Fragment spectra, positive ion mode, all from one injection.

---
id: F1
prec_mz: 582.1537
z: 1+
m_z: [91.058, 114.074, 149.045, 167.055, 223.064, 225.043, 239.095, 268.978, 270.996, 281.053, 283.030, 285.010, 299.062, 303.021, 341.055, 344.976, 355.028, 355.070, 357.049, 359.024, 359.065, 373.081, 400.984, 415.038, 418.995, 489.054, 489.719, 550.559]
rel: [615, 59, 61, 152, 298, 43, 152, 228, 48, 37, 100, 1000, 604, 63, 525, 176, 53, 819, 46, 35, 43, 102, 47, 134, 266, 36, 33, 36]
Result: Likely siloxane background ion. Confidence 0.95. Eluted at 727 s.

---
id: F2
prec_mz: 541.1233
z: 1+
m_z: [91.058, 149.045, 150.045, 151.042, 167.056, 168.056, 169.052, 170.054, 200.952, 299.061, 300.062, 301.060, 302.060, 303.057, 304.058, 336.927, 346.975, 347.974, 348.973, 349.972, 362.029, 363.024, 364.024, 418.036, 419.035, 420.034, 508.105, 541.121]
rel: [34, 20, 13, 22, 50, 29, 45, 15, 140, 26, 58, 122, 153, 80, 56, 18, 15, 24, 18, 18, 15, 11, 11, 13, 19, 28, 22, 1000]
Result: Fragments with one fitting formula: 169.052 C9H5N4+. Eluted at 721 s.

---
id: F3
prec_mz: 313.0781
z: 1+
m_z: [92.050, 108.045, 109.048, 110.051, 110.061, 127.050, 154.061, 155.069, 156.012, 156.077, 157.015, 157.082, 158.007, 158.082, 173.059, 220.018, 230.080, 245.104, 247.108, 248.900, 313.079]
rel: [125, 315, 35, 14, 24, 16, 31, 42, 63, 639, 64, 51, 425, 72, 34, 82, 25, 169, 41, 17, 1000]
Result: Tentatively Sulfadimethoxine, COc1cc(NS(=O)(=O)c2ccc(N)cc2)nc(OC)n1 (C12H14N4O4S, [M+H]+). What was isolated is the M+2 isotope of that ion. Confidence 0.57. Eluted at 334 s.

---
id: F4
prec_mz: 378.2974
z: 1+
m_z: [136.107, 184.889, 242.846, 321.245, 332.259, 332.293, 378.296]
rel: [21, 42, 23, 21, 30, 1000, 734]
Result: Best ion formula, uncertain: C21H41NNaO3+. This ion alone may not settle the call. Confidence 0.74. Eluted at 627 s.
Peak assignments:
m/z 332.293 C20H39NNaO+ (loss of CH2O2)
m/z 378.296 precursor

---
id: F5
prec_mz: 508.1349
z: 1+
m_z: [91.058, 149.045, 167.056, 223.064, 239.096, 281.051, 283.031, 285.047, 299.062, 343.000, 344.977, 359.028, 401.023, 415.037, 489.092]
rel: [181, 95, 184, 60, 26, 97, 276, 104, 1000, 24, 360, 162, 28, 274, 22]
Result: Likely siloxane background ion. Confidence 0.95. Eluted at 692 s.

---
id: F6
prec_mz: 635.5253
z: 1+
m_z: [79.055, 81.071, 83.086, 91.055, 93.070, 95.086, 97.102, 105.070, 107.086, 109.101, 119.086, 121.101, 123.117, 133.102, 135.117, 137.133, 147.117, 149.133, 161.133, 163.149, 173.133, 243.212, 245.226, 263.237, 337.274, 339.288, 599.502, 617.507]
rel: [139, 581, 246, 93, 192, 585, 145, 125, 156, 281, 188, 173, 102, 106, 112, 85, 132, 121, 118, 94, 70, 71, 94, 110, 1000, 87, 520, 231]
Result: Likely formula C39H70O6 ([M+H]+, ion C39H71O6+). Likely class: Fatty Acyls. Confidence 0.96. Eluted at 660 s.
Peak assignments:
m/z 79.055 C6H7+
m/z 81.071 C6H9+
m/z 83.086 C6H11+
m/z 91.055 C7H7+
m/z 93.070 C7H9+
m/z 95.086 C7H11+
m/z 97.102 C7H13+
m/z 105.070 C8H9+
m/z 107.086 C8H11+
m/z 109.101 C8H13+
m/z 119.086 C9H11+
m/z 121.101 C9H13+
m/z 123.117 C9H15+
m/z 133.102 C10H13+
m/z 135.117 C10H15+
m/z 137.133 C10H17+
m/z 147.117 C11H15+
m/z 149.133 C11H17+
m/z 161.133 C12H17+
m/z 163.149 C12H19+
m/z 173.133 C13H17+
m/z 243.212 C18H27+
m/z 263.237 C18H31O+

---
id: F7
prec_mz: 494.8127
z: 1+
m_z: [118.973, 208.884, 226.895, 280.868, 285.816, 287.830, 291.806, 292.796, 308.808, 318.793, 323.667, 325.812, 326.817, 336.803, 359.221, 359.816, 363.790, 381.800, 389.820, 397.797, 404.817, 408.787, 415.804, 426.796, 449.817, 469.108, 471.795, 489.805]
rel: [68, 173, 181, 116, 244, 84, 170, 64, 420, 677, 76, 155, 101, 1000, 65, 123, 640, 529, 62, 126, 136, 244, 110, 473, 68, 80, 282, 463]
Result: Likely inorganic or metal-containing ion. Confidence 0.80. Eluted at 654 s.

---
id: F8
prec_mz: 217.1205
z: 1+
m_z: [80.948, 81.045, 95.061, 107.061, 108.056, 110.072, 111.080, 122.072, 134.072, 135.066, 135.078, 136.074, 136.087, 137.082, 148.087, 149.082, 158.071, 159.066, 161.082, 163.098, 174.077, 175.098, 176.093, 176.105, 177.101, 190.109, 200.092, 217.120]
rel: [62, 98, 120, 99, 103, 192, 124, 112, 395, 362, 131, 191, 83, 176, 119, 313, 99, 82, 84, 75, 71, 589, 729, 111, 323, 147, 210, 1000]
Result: Best ion formula, uncertain: C10H13N6+. Confidence 0.74. Eluted at 653 s.
Peak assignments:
m/z 81.045 C4H5N2+ (loss of C6H8N4)
m/z 95.061 C5H7N2+ (loss of C5H6N4)
m/z 107.061 C6H7N2+ (loss of C4H6N4)
m/z 108.056 C5H6N3+ (loss of C5H7N3)
m/z 110.072 C5H8N3+ (loss of C5H5N3)
m/z 122.072 C6H8N3+ (loss of C4H5N3)
m/z 134.072 C7H8N3+ (loss of C3H5N3)
m/z 135.066 C6H7N4+ (loss of C4H6N2)
m/z 136.074 C6H8N4+•
m/z 136.087 C7H10N3+ (loss of C3H3N3)
m/z 137.082 C6H9N4+ (loss of C4H4N2)
m/z 148.087 C8H10N3+ (loss of C2H3N3)
m/z 149.082 C7H9N4+ (loss of C3H4N2)
m/z 158.071 C9H8N3+ (loss of CH5N3)
m/z 161.082 C8H9N4+ (loss of C2H4N2)
m/z 175.098 C9H11N4+ (loss of CH2N2)
m/z 190.109 C9H12N5+ (loss of HCN)
m/z 217.120 precursor

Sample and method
Mass spectrometer: Q Exactive
Study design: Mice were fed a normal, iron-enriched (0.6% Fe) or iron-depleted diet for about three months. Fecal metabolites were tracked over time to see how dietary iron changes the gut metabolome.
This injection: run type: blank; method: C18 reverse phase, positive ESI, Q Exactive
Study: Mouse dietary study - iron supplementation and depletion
